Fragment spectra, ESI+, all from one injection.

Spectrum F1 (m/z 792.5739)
strong (>30%): 198.975 575.501 [C37H67O4+] 576.505
medium (5-30%): 147.117 [C11H15+] 149.139 155.014 189.090 216.983 239.237 [C16H31O+] 263.239 299.058 313.271 314.277 325.207 337.269 489.259 573.486 577.506
Interpretation: Ion formula probably C42H83NO10P+. Estimated probability 0.62. RT = 611 s

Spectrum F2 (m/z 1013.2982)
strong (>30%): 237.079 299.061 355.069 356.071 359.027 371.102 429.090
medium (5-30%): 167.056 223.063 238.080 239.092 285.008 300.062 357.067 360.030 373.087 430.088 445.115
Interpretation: Reads as siloxane background ion. Estimated probability 0.95. RT = 715 s

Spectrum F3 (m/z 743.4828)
strong (>30%): 195.003 [C3H9NaO6P+]
medium (5-30%): 196.003 239.243 463.216 571.461 743.485 [C38H73NaO10P+ (precursor)]
weak (<5%): 120.968 221.082 [C12H13O4+] 225.043 380.250 459.187 543.471 549.485 573.487 575.524 [C34H71O6+] 599.533 603.559 741.472
Interpretation: Ion formula probably C38H73NaO10P+. RT = 686 s

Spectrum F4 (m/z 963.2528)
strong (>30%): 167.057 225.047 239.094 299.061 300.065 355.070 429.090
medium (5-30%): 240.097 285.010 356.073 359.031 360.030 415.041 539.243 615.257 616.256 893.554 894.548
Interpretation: Reads as siloxane background ion. Estimated probability 0.95. RT = 630 s

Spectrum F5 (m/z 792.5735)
strong (>30%): 575.503 [C37H67O4+] 576.511
medium (5-30%): 198.974 239.240 263.239 313.273 [C19H37O3+] 314.276 337.271 577.503 [C33H69O7+]
weak (<5%): 119.087 123.119 177.163 [C13H21+] 195.000 216.985 229.047 325.210 338.278 574.490
Interpretation: Ion formula probably C42H83NO10P+. Estimated probability 0.62. RT = 574 s

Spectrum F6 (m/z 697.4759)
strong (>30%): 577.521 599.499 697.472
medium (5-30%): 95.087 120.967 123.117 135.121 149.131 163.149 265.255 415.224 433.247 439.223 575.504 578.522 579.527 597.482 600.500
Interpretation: Ion formula C37H71NaO8P+; adduct and structure open. RT = 634 s

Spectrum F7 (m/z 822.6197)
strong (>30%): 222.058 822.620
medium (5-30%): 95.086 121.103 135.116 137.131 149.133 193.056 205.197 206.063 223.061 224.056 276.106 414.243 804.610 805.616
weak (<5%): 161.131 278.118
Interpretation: Mass differences fit H2O to 804.610. Fragments with one fitting formula: 149.133 C11H17+, 95.086 C7H11+. RT = 614 s

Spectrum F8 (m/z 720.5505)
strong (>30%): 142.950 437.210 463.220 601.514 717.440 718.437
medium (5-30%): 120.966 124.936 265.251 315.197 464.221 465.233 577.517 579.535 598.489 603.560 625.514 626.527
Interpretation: Ion formula probably C39H79NO8P+. RT = 637 s

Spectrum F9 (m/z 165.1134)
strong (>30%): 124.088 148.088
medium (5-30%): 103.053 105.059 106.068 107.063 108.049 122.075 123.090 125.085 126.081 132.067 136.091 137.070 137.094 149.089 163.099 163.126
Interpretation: Ion formula C8H13N4+; adduct and structure open. A better scan would help confirm this. RT = 734 s

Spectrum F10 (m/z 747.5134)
strong (>30%): 575.501 [C37H67O4+] 576.502
medium (5-30%): 121.101 [C9H13+] 123.115 133.100 135.118 [C10H15+] 147.120 149.133 [C11H17+] 155.013 161.129 239.238 240.243 263.238 [C18H31O+] 313.275 337.272 573.488 [C37H65O4+] 574.490 577.514
Interpretation: Ion C40H76O10P+, likely [M+H]+ of C40H75O10P; structure open. Class: Glycerophospholipids. Estimated probability 0.93. RT = 563 s

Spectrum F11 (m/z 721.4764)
strong (>30%): 148.998 [C2H7NaO4P+] 595.464 601.519 [C37H70NaO4+] 602.520 623.500 [C39H68NaO4+ loss of H3PO4] 721.481 [C39H71NaO8P+ (precursor)]
medium (5-30%): 120.967 [C2H2O4P+] 123.120 225.038 239.094 265.253 [C18H33O+] 360.032 573.476 575.501 596.471 624.505 718.458 719.460
Interpretation: Likely the lipid PA 36:3 (C39H71O8P, [M+Na]+). Estimated probability 0.75. RT = 565 s

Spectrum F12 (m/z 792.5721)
strong (>30%): 198.976 575.499
medium (5-30%): 95.087 108.089 118.086 135.116 [C10H15+] 175.147 [C13H19+] 216.984 240.238 263.234 287.132 313.279 337.268 407.024 489.271 511.275 576.500 576.542
Interpretation: Ion formula probably C42H83NO10P+. Class: Glycerophospholipids. Estimated probability 0.80. RT = 654 s

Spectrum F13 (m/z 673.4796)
strong (>30%): 95.086 [C7H11+] 261.221 [C18H29O+] 313.273 [C19H37O3+] 573.491 575.500
medium (5-30%): 98.983 109.101 [C8H13+] 167.056 239.236 [C16H31O+] 243.216 245.227 [C18H29+] 263.237 [C18H31O+] 311.258 [C19H35O3+] 317.246 [C21H33O2+] 574.497 576.508 [C37H68O4+•] 577.515 671.468
Interpretation: Ion formula probably C37H70O8P+. Class: Glycerophospholipids. Estimated probability 0.85. RT = 564 s

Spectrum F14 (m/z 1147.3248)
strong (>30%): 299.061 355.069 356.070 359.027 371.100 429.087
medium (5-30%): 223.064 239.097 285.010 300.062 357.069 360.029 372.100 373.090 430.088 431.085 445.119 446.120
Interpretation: Reads as siloxane background ion. Estimated probability 0.95. RT = 731 s

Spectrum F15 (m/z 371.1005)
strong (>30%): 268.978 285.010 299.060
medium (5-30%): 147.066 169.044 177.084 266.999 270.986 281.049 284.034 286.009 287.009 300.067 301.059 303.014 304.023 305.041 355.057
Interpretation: Reads as siloxane background ion. Estimated probability 0.95. RT = 719 s

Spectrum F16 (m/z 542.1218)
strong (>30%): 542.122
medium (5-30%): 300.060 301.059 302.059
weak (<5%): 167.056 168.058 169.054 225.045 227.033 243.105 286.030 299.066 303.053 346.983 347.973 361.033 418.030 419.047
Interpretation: No annotation. RT = 579 s

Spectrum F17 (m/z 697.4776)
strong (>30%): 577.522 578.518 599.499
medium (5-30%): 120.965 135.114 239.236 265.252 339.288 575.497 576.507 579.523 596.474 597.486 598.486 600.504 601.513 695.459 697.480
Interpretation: Ion formula C37H71NaO8P+; adduct and structure open. RT = 729 s

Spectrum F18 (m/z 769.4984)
strong (>30%): 195.003 [C3H9NaO6P+] 766.158 767.154
medium (5-30%): 575.503
weak (<5%): 576.505 597.489 765.160 769.502 [C40H75NaO10P+ (precursor)]
Interpretation: Ion formula probably C40H75NaO10P+. RT = 585 s

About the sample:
MS platform: maXis
Method: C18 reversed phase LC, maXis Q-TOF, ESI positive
Run type: blank
Title: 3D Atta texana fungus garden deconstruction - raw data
